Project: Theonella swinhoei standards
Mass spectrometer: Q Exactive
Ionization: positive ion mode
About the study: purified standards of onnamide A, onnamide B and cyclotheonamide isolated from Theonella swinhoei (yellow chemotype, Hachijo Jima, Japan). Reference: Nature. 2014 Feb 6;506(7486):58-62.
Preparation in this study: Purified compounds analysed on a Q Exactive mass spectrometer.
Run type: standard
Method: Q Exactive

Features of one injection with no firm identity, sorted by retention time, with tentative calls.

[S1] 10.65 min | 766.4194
736.4118 14 C36H58N5O11+ loss of CH2O
540.3101 15
539.3065 48
521.3002 9
503.2849 9
201.0980 13 C7H13N4O3+
182.0883 10
181.0856 85 C10H13O3+
175.1189 100 C6H15N4O2+
167.0926 26
163.0750 38 C10H11O2+
158.0921 47 C6H12N3O2+
157.1089 11 C6H13N4O+
153.0906 11 C9H13O2+
145.0647 9 C10H9O+
135.0804 21 C9H11O+
133.0646 13 C9H9O+
130.0976 10 C5H12N3O+
125.0961 13 C8H13O+
116.0708 12 C5H10NO2+
115.0867 12 C5H11N2O+
114.1026 12 C5H12N3+
112.0870 40 C5H10N3+
107.0856 14 C8H11+
107.0494 9 C7H7O+
95.0859 12 C7H11+
70.0658 89 C4H8N+
60.0563 10
Result: Tentatively 17-oxoonnamide B, C=C1CC(OC)(C(O)C(=O)NC2OCOC3C2OC(CC(=O)CCCC=CC=CC(=O)NC(CCCNC(=N)N)C(=O)O)C(C)(C)C3OC)OC(C)C1C or a related isomer (C37H59N5O12, [M+H]+). Likely class: Carboxylic acids and derivatives. Confidence 0.52.
Candidates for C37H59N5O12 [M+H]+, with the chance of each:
- 17-oxoonnamide B, C=C1CC(OC)(C(O)C(=O)NC2OCOC3C2OC(CC(=O)CCCC=CC=CC(=O)NC(CCCNC(=N)N)C(=O)O)C(C)(C)C3OC)OC(C)C1C: 23%
- other: 77%

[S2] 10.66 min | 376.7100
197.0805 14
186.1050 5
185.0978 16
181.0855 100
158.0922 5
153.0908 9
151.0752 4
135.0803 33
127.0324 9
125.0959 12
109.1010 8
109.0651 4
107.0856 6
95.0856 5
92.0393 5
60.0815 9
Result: Small ions: 158.0922 C6H12N3O2+, 109.1010 C8H13+, 107.0856 C8H11+, 95.0856 C7H11+, 60.0815 C3H10N+.

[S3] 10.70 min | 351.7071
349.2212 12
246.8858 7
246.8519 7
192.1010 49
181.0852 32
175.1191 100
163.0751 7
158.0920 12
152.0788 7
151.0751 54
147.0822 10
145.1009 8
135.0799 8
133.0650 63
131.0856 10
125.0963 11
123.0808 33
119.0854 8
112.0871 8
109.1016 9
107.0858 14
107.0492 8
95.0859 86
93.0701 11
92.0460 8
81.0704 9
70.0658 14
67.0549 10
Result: Small ions: 145.1009 C11H13+, 131.0856 C10H11+, 125.0963 C8H13O+, 123.0808 C8H11O+, 119.0854 C9H11+, 112.0871 C5H10N3+, 109.1016 C8H13+, 107.0858 C8H11+, 107.0492 C7H7O+, 95.0859 C7H11+, 93.0701 C7H9+, 81.0704 C6H9+, 70.0658 C4H8N+, 67.0549 C5H7+.

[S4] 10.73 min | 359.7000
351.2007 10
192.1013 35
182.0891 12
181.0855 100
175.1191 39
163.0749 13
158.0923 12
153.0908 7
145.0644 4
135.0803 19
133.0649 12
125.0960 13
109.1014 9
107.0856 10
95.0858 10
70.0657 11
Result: Small ions: 158.0923 C6H12N3O2+, 109.1014 C8H13+, 107.0856 C8H11+, 95.0858 C7H11+, 70.0657 C4H8N+.

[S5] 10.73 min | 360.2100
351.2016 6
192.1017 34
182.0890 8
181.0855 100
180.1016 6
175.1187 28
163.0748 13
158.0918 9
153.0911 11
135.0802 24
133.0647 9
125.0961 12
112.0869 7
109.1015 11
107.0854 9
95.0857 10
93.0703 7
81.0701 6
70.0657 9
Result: Small ions: 112.0869 C5H10N3+, 109.1015 C8H13+, 107.0854 C8H11+, 95.0857 C7H11+, 93.0703 C7H9+, 81.0701 C6H9+, 70.0657 C4H8N+.

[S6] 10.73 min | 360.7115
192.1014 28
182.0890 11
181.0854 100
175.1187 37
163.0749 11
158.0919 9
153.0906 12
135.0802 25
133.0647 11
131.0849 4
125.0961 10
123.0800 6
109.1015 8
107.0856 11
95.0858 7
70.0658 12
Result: Small ions: 109.1015 C8H13+, 107.0856 C8H11+, 95.0858 C7H11+, 70.0658 C4H8N+.

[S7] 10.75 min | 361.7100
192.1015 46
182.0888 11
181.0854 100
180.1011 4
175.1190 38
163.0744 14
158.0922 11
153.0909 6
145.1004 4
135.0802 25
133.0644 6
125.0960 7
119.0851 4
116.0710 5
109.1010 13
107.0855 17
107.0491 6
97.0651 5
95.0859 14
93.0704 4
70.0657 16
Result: Small ions: 158.0922 C6H12N3O2+, 109.1010 C8H13+, 107.0855 C8H11+, 97.0651 C6H9O+, 95.0859 C7H11+, 70.0657 C4H8N+. Commonly read as 70.0657 (proline immonium), though other structures fit.

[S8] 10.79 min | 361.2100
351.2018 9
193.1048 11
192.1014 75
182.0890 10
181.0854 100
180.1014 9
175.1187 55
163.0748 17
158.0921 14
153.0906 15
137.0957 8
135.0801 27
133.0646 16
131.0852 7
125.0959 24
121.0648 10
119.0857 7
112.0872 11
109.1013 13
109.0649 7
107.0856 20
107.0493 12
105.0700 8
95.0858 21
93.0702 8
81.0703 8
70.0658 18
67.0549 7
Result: Small ions: 158.0921 C6H12N3O2+, 131.0852 C10H11+, 119.0857 C9H11+, 112.0872 C5H10N3+, 109.1013 C8H13+, 109.0649 C7H9O+, 107.0856 C8H11+, 107.0493 C7H7O+, 105.0700 C8H9+, 95.0858 C7H11+, 93.0702 C7H9+, 81.0703 C6H9+, 70.0658 C4H8N+, 67.0549 C5H7+. Commonly read as 70.0658 (proline immonium), though other structures fit.

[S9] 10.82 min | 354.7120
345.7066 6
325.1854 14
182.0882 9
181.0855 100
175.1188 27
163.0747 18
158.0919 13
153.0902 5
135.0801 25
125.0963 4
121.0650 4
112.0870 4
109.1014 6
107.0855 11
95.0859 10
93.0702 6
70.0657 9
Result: Small ions: 109.1014 C8H13+, 107.0855 C8H11+, 95.0859 C7H11+, 93.0702 C7H9+, 70.0657 C4H8N+.

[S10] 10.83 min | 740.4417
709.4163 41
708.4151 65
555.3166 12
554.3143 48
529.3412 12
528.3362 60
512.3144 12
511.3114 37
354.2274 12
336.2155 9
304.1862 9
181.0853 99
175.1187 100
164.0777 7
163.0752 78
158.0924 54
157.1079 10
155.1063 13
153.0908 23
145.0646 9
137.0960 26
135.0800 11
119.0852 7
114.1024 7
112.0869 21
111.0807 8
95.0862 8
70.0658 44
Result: Small ions: 158.0924 C6H12N3O2+, 119.0852 C9H11+, 114.1024 C5H12N3+, 112.0869 C5H10N3+, 111.0807 C7H11O+, 95.0862 C7H11+, 70.0658 C4H8N+. Commonly read as 70.0658 (proline immonium), though other structures fit.

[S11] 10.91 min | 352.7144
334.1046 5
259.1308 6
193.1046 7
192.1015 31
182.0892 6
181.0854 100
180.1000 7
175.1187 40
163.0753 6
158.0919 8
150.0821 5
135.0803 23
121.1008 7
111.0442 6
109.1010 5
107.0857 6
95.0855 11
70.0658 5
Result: Small ions: 121.1008 C9H13+, 111.0442 C6H7O2+, 109.1010 C8H13+, 107.0857 C8H11+, 95.0855 C7H11+.

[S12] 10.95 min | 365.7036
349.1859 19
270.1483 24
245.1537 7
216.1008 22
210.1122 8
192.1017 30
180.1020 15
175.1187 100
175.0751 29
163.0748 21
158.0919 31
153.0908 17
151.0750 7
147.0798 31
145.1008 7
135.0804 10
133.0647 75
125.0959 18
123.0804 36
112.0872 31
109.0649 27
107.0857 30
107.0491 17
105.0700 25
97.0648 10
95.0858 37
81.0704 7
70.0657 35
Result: Small ions: 145.1008 C11H13+, 112.0872 C5H10N3+, 109.0649 C7H9O+, 107.0857 C8H11+, 105.0700 C8H9+, 95.0858 C7H11+, 81.0704 C6H9+, 70.0657 C4H8N+. Commonly read as 70.0657 (proline immonium), though other structures fit.

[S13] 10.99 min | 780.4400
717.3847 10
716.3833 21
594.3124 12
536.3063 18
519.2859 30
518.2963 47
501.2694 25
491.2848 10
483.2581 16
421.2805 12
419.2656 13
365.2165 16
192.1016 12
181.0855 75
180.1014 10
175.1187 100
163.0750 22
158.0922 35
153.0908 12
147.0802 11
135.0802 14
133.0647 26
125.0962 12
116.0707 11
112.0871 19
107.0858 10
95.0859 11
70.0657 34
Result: Small ions: 158.0922 C6H12N3O2+, 116.0707 C5H10NO2+, 112.0871 C5H10N3+, 107.0858 C8H11+, 95.0859 C7H11+, 70.0657 C4H8N+. Commonly read as 70.0657 (proline immonium), though other structures fit.

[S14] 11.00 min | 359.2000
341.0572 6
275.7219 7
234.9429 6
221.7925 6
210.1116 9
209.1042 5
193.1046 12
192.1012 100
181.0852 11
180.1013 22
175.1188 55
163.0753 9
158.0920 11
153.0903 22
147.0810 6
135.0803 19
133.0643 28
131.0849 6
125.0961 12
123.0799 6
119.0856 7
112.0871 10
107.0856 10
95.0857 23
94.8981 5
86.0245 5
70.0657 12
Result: Small ions: 119.0856 C9H11+, 112.0871 C5H10N3+, 107.0856 C8H11+, 95.0857 C7H11+, 70.0657 C4H8N+.

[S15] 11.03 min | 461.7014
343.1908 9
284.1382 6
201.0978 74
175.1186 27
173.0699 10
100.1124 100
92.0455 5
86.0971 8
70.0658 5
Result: Small ions: 100.1124 C6H14N+, 86.0971 C5H12N+.

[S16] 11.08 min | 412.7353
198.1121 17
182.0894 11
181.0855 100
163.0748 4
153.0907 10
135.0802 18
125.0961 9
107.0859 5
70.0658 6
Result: Small ions: 107.0859 C8H11+, 70.0658 C4H8N+.

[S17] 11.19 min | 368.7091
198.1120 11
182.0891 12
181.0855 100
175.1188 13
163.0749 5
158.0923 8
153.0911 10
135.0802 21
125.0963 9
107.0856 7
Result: Small ions: 158.0923 C6H12N3O2+, 125.0963 C8H13O+, 107.0856 C8H11+.

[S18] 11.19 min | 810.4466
780.4340 11
748.4065 13 C38H58N3O12+ loss of CH6N2O
624.3212 28 C26H48N4O13+•
552.3121 29
551.3062 87
550.3223 26 C26H48NO11+
534.2986 12
533.2960 100
515.2825 33 C21H43N2O12+
501.2698 42
483.2584 43
201.0971 35
192.1015 12 C11H14NO2+
181.0853 89 C8H11N3O2+•
180.1010 11 C8H12N4O+•
175.1190 66 C6H15N4O2+
163.0747 32 C8H9N3O+•
158.0921 53 C6H12N3O2+
137.0957 13 C9H13O+
135.0801 21 C9H11O+
125.0957 23 C8H13O+
123.0801 12 C8H11O+
121.0284 35 C7H5O2+
112.0871 51 C5H10N3+
107.0855 24 C8H11+
107.0497 19 C7H7O+
95.0857 20 C7H11+
70.0657 65 C4H8N+
Result: Tentative composition C39H64N5O13+. Another ion of the same compound would help confirm this. Confidence 0.58.

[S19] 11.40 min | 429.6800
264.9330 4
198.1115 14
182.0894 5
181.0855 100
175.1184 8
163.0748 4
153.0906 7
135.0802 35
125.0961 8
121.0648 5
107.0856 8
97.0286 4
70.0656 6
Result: Small ions: 107.0856 C8H11+, 70.0656 C4H8N+.
